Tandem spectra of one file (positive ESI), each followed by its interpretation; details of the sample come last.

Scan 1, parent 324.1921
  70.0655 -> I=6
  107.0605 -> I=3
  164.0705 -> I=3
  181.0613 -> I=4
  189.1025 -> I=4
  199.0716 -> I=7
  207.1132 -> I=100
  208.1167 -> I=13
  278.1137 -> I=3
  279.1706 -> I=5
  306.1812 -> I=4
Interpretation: Best ion formula, uncertain: C16H26N3O4+. Estimated probability 0.79. It comes off at 118 s.
Annotated peaks: 306.1812 C16H24N3O3+ (loss of H2O); 279.1706 C15H23N2O3+ (loss of CH3NO); 207.1132 C11H15N2O2+ (loss of C5H11NO2); 199.0716 C8H11N2O4+ (loss of C8H15N); 189.1025 C11H13N2O+ (loss of C5H13NO3); 70.0655 C4H8N+

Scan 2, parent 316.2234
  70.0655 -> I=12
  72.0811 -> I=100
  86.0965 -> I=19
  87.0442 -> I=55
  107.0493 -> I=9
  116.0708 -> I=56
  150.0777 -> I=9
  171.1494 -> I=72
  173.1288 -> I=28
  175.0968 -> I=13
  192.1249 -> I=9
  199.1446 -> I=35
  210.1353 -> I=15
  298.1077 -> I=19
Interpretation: Tentatively CC(C)C(N)C(=O)NC(C(=O)NC(C(=O)O)C(C)C)C(C)C or a related isomer (C15H29N3O4, [M+H]+). Class: Polypeptides. Estimated probability 0.67. It comes off at 118 s.
Annotated peaks: 199.1446 C10H19N2O2+ (loss of C5H11NO2); 175.0968 C8H15O4+ (loss of C7H15N3); 173.1288 C8H17N2O2+ (loss of C7H13NO2); 171.1494 C9H19N2O+ (loss of C6H11NO3); 116.0708 C5H10NO2+; 107.0493 C7H7O+; 87.0442 C4H7O2+; 86.0965 C5H12N+; 72.0811 C4H10N+; 70.0655 C4H8N+
Ranked candidates for C15H29N3O4 [M+H]+: CC(C)C(N)C(=O)NC(C(=O)NC(C(=O)O)C(C)C)C(C)C 0.67; other 0.33

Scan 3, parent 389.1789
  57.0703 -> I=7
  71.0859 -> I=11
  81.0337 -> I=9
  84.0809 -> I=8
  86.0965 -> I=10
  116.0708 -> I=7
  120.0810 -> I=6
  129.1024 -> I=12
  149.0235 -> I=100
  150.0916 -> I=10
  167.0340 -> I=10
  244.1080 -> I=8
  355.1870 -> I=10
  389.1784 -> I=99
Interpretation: By mass alone: 150.0916 C9H12NO+, 120.0810 C8H10N+, 116.0708 C5H10NO2+, 86.0965 C5H12N+, 84.0809 C5H10N+, 81.0337 C5H5O+, 71.0859 C5H11+, 57.0703 C4H9+. It comes off at 118 s.

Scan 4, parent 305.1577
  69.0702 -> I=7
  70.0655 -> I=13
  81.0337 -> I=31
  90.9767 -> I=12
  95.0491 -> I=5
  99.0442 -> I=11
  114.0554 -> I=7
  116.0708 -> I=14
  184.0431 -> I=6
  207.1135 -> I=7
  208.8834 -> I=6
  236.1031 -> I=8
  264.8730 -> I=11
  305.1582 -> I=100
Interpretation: By mass alone: 116.0708 C5H10NO2+, 114.0554 C5H8NO2+, 81.0337 C5H5O+, 70.0655 C4H8N+, 69.0702 C5H9+. It comes off at 119 s.

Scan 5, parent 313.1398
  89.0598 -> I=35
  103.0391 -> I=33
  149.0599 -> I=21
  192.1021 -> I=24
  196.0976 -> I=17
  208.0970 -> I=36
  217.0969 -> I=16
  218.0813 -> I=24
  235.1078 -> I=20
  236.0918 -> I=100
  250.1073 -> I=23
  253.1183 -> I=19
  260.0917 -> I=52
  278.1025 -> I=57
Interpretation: Likely formula C14H20N2O6 ([M+H]+, ion C14H21N2O6+). Estimated probability 0.81. It comes off at 119 s.
Annotated peaks: 278.1025 C14H16NO5+ (loss of H2O + NH3); 260.0917 C14H14NO4+ (loss of 2 H2O + NH3); 253.1183 C12H17N2O4+ (loss of C2H4O2); 250.1073 C13H16NO4+ (loss of CH5NO2); 236.0918 C12H14NO4+ (loss of C2H7NO2); 235.1078 C12H15N2O3+ (loss of C2H6O3); 218.0813 C12H12NO3+ (loss of C2H9NO3); 217.0969 C12H13N2O2+ (loss of C2H8O4); 208.0970 C11H14NO3+ (loss of C3H7NO3); 196.0976 C10H14NO3+ (loss of C4H7NO3); 192.1021 C11H14NO2+ (loss of C3H7NO4); 149.0599 C9H9O2+ (loss of C5H12N2O4); 103.0391 C4H7O3+; 89.0598 C4H9O2+

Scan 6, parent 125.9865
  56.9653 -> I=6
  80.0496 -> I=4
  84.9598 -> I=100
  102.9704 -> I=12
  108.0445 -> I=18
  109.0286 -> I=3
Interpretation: Reads as calcium adduct ion (CaC3H4NO2+). Estimated probability 0.65. It comes off at 120 s.

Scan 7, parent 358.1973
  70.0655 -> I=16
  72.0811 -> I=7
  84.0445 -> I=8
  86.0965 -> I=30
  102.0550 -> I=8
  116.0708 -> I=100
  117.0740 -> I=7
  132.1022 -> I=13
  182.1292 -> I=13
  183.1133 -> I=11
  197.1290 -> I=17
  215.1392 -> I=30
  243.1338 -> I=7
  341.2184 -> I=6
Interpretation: Tentatively Glu-Leu-Pro, CC(C)CC(NC(=O)C(N)CCC(=O)O)C(=O)N1CCCC1C(=O)O or a related isomer (C16H27N3O6, [M+H]+). Estimated probability 0.52. It comes off at 120 s.
Annotated peaks: 243.1338 C11H19N2O4+ (loss of C5H9NO2); 215.1392 C10H19N2O3+ (loss of C6H9NO3); 197.1290 C10H17N2O2+ (loss of C6H11NO4); 183.1133 C9H15N2O2+ (loss of C7H13NO4); 182.1292 C9H16N3O+ (loss of C7H12O5); 132.1022 C6H14NO2+; 116.0708 C5H10NO2+; 102.0550 C4H8NO2+; 86.0965 C5H12N+; 84.0445 C4H6NO+; 72.0811 C4H10N+; 70.0655 C4H8N+
Ranked candidates for C16H27N3O6 [M+H]+: Glu-Leu-Pro, CC(C)CC(NC(=O)C(N)CCC(=O)O)C(=O)N1CCCC1C(=O)O 0.40; Glu-Ile-Pro, CCC(C)C(NC(=O)C(N)CCC(=O)O)C(=O)N1CCCC1C(=O)O 0.05; other 0.55

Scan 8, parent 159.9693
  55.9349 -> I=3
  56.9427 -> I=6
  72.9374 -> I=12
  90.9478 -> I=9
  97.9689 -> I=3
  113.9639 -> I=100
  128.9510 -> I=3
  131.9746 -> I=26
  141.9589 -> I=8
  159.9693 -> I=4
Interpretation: Likely inorganic or metal-containing ion. Estimated probability 0.80. It comes off at 120 s.

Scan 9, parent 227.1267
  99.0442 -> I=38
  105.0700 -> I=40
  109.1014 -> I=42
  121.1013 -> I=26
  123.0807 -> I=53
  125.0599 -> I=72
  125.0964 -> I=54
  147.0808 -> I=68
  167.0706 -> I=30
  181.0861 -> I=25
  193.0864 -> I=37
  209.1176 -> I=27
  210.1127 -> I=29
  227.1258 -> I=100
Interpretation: Precursor loses C2H6O to 181.0861. By mass alone: 125.0964 C8H13O+, 125.0599 C7H9O2+, 123.0807 C8H11O+, 121.1013 C9H13+, 109.1014 C8H13+, 105.0700 C8H9+. It comes off at 121 s.

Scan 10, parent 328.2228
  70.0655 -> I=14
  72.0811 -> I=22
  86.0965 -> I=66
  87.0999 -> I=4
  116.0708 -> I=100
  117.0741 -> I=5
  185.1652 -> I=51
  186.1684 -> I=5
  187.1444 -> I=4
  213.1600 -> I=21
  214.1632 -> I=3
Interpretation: Tentatively Leu-Val-Pro, CC(C)CC(N)C(=O)NC(C(=O)N1CCCC1C(=O)O)C(C)C or a related isomer (C16H29N3O4, [M+H]+). Class: Carboxylic acids and derivatives. Estimated probability 0.52. It comes off at 121 s.
Annotated peaks: 213.1600 C11H21N2O2+ (loss of C5H9NO2); 187.1444 C9H19N2O2+ (loss of C7H11NO2); 185.1652 C10H21N2O+ (loss of C6H9NO3); 116.0708 C5H10NO2+; 86.0965 C5H12N+; 72.0811 C4H10N+; 70.0655 C4H8N+
Ranked candidates for C16H29N3O4 [M+H]+: Ile-Val-Pro, CCC(C)C(N)C(=O)NC(C(=O)N1CCCC1C(=O)O)C(C)C 0.10; Val-Ile-Pro, CCC(C)C(NC(=O)C(N)C(C)C)C(=O)N1CCCC1C(=O)O 0.08; Leu-Val-Pro, CC(C)CC(N)C(=O)NC(C(=O)N1CCCC1C(=O)O)C(C)C 0.06; Val-Leu-Pro, CC(C)CC(NC(=O)C(N)C(C)C)C(=O)N1CCCC1C(=O)O 0.04; other 0.72

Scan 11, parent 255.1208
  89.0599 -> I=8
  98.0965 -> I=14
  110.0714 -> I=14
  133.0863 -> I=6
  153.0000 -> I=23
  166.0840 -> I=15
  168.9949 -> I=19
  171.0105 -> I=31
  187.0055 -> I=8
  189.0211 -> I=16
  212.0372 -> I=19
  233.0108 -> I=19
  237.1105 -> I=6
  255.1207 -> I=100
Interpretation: Precursor loses H2O to 237.1105. By mass alone: 133.0863 C6H13O3+, 98.0965 C6H12N+, 89.0599 C4H9O2+. It comes off at 122 s.

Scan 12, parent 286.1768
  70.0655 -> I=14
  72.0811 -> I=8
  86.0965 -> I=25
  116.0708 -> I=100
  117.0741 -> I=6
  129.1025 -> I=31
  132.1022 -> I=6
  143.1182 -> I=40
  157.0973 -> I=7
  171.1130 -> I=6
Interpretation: Tentatively Gly-Ile-Pro, CCC(C)C(NC(=O)CN)C(=O)N1CCCC1C(=O)O or a related isomer (C13H23N3O4, [M+H]+). Class: Carboxylic acids and derivatives. Estimated probability 0.51. It comes off at 123 s.
Annotated peaks: 171.1130 C8H15N2O2+ (loss of C5H9NO2); 157.0973 C7H13N2O2+ (loss of C6H11NO2); 143.1182 C7H15N2O+ (loss of C6H9NO3); 132.1022 C6H14NO2+ (loss of C7H10N2O2); 129.1025 C6H13N2O+ (loss of C7H11NO3); 116.0708 C5H10NO2+ (loss of C8H14N2O2); 86.0965 C5H12N+; 72.0811 C4H10N+; 70.0655 C4H8N+
Ranked candidates for C13H23N3O4 [M+H]+: Gly-Ile-Pro, CCC(C)C(NC(=O)CN)C(=O)N1CCCC1C(=O)O 0.51; Gly-Leu-Pro, CC(C)CC(NC(=O)CN)C(=O)N1CCCC1C(=O)O 0.07; other 0.42

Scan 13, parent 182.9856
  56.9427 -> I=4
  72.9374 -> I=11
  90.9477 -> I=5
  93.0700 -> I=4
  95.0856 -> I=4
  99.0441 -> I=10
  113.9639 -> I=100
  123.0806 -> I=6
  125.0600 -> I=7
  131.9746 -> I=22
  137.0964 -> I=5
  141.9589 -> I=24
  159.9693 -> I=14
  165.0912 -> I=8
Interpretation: Likely inorganic or metal-containing ion. Estimated probability 0.80. It comes off at 123 s.

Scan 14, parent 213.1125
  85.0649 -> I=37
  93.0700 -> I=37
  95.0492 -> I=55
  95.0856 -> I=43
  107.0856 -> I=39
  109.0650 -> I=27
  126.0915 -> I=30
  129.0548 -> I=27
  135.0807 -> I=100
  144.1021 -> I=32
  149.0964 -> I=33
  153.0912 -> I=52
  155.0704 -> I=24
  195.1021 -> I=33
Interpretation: Precursor loses H2O to 195.1021, C2H4O2 to 153.0912, CH2O2 + H2O to 149.0964. By mass alone: 149.0964 C10H13O+, 135.0807 C9H11O+, 109.0650 C7H9O+, 107.0856 C8H11+, 95.0856 C7H11+, 93.0700 C7H9+. It comes off at 123 s.

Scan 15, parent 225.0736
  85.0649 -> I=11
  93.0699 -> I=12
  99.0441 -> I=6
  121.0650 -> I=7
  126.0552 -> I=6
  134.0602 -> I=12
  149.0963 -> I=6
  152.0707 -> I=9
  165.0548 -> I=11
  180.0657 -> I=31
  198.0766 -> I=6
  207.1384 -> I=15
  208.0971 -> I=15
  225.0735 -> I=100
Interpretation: Likely formula C9H14O5 ([M+Na]+, ion C9H14NaO5+). It comes off at 125 s.

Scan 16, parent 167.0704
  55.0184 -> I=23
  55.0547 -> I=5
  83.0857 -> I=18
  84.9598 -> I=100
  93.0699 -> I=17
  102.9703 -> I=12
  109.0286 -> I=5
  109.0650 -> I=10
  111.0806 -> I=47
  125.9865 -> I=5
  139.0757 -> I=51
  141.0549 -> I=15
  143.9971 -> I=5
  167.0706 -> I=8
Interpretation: Composition C9H11O3+; not identified further. Estimated probability 0.99. It comes off at 125 s.
Annotated peaks: 167.0706 C9H11O3+ precursor; 141.0549 C7H9O3+ (loss of C2H2); 139.0757 C8H11O2+ (loss of CO); 111.0806 C7H11O+ (loss of C2O2); 109.0650 C7H9O+ (loss of C2H2O2); 109.0286 C6H5O2+ (loss of C3H6O); 93.0699 C7H9+ (loss of C2H2O3); 83.0857 C6H11+ (loss of C3O3); 55.0547 C4H7+ (loss of C5H4O3); 55.0184 C3H3O+ (loss of C6H8O2)

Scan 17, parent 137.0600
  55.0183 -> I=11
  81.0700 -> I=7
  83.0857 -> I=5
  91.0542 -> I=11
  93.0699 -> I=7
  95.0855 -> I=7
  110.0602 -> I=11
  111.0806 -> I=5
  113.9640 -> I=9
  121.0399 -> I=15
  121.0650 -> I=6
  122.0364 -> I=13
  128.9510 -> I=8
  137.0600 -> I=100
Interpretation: Precursor loses CO2 to 93.0699, CH2O2 to 91.0542. By mass alone: 121.0650 C8H9O+, 93.0699 C7H9+, 91.0542 C7H7+, 81.0700 C6H9+, 55.0183 C3H3O+. It comes off at 125 s.

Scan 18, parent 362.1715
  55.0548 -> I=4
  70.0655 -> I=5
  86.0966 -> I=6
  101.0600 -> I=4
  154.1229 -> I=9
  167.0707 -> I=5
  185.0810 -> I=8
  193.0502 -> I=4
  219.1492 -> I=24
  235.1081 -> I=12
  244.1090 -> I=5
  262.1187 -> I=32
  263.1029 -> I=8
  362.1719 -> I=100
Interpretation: Candidate ion formulas, none certain: C18H24N3O5+, score 0.64. If right, neutral C18H23N3O5, [M+H]+. Assuming C18H24N3O5+: fragment formulas: 263.1029 C13H15N2O4+, 262.1187 C13H16N3O3+, 244.1090 C13H14N3O2+, 235.1081 C12H15N2O3+, 219.1492 C13H19N2O+, 193.0502 C10H9O4+, 185.0810 C9H13O4+, 167.0707 C9H11O3+, 154.1229 C9H16NO+, 101.0600 C5H9O2+, 86.0966 C5H12N+, 70.0655 C4H8N+, 55.0548 C4H7+. It comes off at 126 s.

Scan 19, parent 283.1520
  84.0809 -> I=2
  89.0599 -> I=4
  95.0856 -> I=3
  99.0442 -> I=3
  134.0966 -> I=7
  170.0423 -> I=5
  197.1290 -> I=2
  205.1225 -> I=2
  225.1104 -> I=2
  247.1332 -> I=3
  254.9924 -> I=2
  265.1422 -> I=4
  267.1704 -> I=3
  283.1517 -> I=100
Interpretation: Precursor loses H2O to 265.1422. By mass alone: 134.0966 C9H12N+, 95.0856 C7H11+, 89.0599 C4H9O2+, 84.0809 C5H10N+. It comes off at 126 s.

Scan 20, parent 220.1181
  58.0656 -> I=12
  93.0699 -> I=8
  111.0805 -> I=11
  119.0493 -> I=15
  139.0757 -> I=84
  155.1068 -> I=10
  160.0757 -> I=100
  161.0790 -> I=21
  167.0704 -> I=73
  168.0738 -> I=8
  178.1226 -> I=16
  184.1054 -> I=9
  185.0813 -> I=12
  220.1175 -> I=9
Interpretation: Likely formula C9H14O5 ([M+NH4]+, ion C9H18NO5+). Estimated probability 0.97. It comes off at 127 s.
Annotated peaks: 220.1175 C9H18NO5+ precursor; 185.0813 C9H13O4+ (loss of H2O + NH3); 167.0704 C9H11O3+ (loss of 2 H2O + NH3); 139.0757 C8H11O2+ (loss of CH7NO3); 119.0493 C8H7O+ (loss of CH11NO4); 111.0805 C7H11O+ (loss of C2H7NO4); 93.0699 C7H9+ (loss of C2H9NO5)

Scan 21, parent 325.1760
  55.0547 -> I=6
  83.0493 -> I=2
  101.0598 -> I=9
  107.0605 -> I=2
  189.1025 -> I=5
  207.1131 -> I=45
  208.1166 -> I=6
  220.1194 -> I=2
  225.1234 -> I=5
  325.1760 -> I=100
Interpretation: Best ion formula, uncertain: C16H25N2O5+. A better scan would help confirm this. Estimated probability 0.81. It comes off at 127 s.
Annotated peaks: 325.1760 C16H25N2O5+ precursor; 225.1234 C11H17N2O3+ (loss of C5H8O2); 207.1131 C11H15N2O2+ (loss of C5H10O3); 189.1025 C11H13N2O+ (loss of C5H12O4); 107.0605 C6H7N2+; 101.0598 C5H9O2+; 83.0493 C5H7O+; 55.0547 C4H7+

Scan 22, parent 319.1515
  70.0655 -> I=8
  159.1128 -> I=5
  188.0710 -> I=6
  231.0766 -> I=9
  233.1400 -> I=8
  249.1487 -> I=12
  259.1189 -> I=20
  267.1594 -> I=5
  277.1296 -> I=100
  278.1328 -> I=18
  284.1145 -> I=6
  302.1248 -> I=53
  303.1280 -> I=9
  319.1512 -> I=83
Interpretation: Best ion formula, uncertain: C14H19N6O3+. A better scan would help confirm this. Estimated probability 0.75. It comes off at 127 s.
Annotated peaks: 319.1512 C14H19N6O3+ precursor; 302.1248 C14H16N5O3+ (loss of NH3); 284.1145 C14H14N5O2+ (loss of H2O + NH3); 277.1296 C13H17N4O3+ (loss of CH2N2); 259.1189 C13H15N4O2+ (loss of CH4N2O); 249.1487 C13H19N3O2+•; 233.1400 C12H17N4O+ (loss of C2H2N2O2); 231.0766 C12H11N2O3+ (loss of C2H8N4); 188.0710 C11H10NO2+ (loss of C3H9N5O); 159.1128 C7H15N2O2+ (loss of C7H4N4O); 70.0655 C4H8N+

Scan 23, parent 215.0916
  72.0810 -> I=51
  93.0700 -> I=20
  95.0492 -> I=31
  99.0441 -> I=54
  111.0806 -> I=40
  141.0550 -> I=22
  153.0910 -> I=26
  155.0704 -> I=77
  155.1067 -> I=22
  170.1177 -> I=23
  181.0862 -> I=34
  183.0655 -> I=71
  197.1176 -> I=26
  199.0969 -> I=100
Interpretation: Likely formula C10H14O5 ([M+H]+, ion C10H15O5+). Estimated probability 0.96. It comes off at 127 s.
Annotated peaks: 183.0655 C9H11O4+ (loss of CH4O); 155.0704 C8H11O3+ (loss of C2H4O2); 153.0910 C9H13O2+ (loss of CH2O3); 141.0550 C7H9O3+ (loss of C3H6O2); 111.0806 C7H11O+ (loss of C3H4O4); 99.0441 C5H7O2+ (loss of C5H8O3); 95.0492 C6H7O+ (loss of C4H8O4); 93.0700 C7H9+ (loss of C3H6O5)

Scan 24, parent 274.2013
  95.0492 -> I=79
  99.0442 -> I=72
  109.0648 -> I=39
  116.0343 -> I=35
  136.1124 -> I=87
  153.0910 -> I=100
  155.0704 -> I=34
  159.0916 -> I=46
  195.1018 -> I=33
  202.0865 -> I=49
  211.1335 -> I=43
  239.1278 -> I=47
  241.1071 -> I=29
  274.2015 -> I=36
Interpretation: Best ion formula, uncertain: C14H28NO4+. Estimated probability 0.55. It comes off at 128 s.
Annotated peaks: 274.2015 C14H28NO4+ precursor; 211.1335 C12H19O3+ (loss of C2H9NO); 136.1124 C9H14N+ (loss of C5H14O4); 116.0343 C4H6NO3+ (loss of C10H22O); 109.0648 C7H9O+ (loss of C7H19NO3); 99.0442 C5H7O2+ (loss of C9H21NO2); 95.0492 C6H7O+ (loss of C8H21NO3)

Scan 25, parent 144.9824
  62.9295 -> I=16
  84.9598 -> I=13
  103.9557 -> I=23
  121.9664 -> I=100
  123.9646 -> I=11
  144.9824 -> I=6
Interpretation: Likely inorganic or metal-containing ion. Estimated probability 0.80. It comes off at 129 s.

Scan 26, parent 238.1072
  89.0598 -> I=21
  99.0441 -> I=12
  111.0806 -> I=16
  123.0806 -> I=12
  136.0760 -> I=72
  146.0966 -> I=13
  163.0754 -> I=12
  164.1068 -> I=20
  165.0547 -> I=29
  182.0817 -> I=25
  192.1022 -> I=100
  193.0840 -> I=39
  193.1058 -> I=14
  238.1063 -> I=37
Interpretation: [M+H]+ of C12H15NO4, probably 3-(4-hydroxyphenyl)-2-(propanoylamino)propanoic acid, CCC(=O)NC(Cc1ccc(O)cc1)C(=O)O. Class: Carboxylic acids and derivatives. Estimated probability 0.75. It comes off at 129 s.
Annotated peaks: 238.1063 C12H16NO4+ precursor; 192.1022 C11H14NO2+ (loss of CH2O2); 182.0817 C9H12NO3+ from *NC(Cc1ccc(O)cc1)C(=O)O; 165.0547 C9H9O3+ from *C(Cc1ccc(O)cc1)C(=O)O; 164.1068 C10H14NO+ (loss of C2H2O3); 163.0754 C10H11O2+ (loss of C2H5NO2); 146.0966 C10H12N+ (loss of C2H4O4); 136.0760 C8H10NO+ tyrosine immonium; 123.0806 C8H11O+ (loss of C4H5NO3); 111.0806 C7H11O+ (loss of C5H5NO3); 99.0441 C5H7O2+ (loss of C7H9NO2); 89.0598 C4H9O2+ (loss of C8H7NO2)
Ranked candidates for C12H15NO4 [M+H]+: 3-(4-hydroxyphenyl)-2-(propanoylamino)propanoic acid, CCC(=O)NC(Cc1ccc(O)cc1)C(=O)O 0.75; [2-(4-hydroxyphenyl)-1-(propanoylamino)ethyl] formate, CCC(=O)NC(Cc1ccc(O)cc1)OC=O 0.04; other 0.21

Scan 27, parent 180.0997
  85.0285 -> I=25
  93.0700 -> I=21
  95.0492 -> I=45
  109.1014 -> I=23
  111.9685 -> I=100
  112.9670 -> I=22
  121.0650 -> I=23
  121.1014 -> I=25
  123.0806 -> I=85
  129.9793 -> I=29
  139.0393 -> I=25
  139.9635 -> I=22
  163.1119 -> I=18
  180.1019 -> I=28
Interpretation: Composition C8H15NNaO2+; not identified further. This ion alone may not settle the call. It comes off at 130 s.

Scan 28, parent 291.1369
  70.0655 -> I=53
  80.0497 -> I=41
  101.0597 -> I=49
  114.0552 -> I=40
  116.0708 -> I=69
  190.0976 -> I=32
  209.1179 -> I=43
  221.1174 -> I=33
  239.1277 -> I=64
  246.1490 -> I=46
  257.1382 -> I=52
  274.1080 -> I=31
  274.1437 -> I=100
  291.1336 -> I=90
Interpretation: Best ion formula, uncertain: C15H19N2O4+. Estimated probability 0.79. It comes off at 131 s.
Annotated peaks: 291.1336 C15H19N2O4+ precursor; 274.1080 C15H16NO4+ (loss of NH3); 221.1174 C13H17O3+ (loss of C2H2N2O); 209.1179 C12H17O3+ (loss of C3H2N2O); 116.0708 C5H10NO2+ (loss of C10H9NO2); 114.0552 C5H8NO2+ (loss of C10H11NO2); 101.0597 C5H9O2+ (loss of C10H10N2O2); 80.0497 C5H6N+; 70.0655 C4H8N+

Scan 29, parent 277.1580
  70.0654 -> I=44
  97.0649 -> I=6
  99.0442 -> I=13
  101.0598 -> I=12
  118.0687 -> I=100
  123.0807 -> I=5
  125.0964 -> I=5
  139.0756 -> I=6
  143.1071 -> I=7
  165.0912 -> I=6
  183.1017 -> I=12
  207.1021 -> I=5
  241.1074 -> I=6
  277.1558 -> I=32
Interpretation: Likely formula C12H24N2O3S ([M+H]+, ion C12H25N2O3S+). Class: Carboxylic acids and derivatives. A better scan would help confirm this. Estimated probability 0.91. It comes off at 132 s.
Annotated peaks: 277.1558 C12H25N2O3S+ precursor; 183.1017 C10H15O3+ (loss of C2H10N2S); 165.0912 C10H13O2+ (loss of C2H12N2OS); 143.1071 C8H15O2+ (loss of C4H10N2OS); 139.0756 C8H11O2+ (loss of C4H14N2OS); 125.0964 C8H13O+ (loss of C4H12N2O2S); 123.0807 C8H11O+ (loss of C4H14N2O2S); 118.0687 C5H12NS+ (loss of C7H13NO3); 101.0598 C5H9O2+ (loss of C7H16N2OS); 99.0442 C5H7O2+ (loss of C7H18N2OS); 97.0649 C6H9O+ (loss of C6H16N2O2S); 70.0654 C4H8N+

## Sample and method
Organism: Homo sapiens
Acquired on: Q Exactive
Study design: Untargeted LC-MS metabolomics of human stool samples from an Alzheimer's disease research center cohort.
Sample: material: stool
Dataset: U19 Stanford ADRC Samples
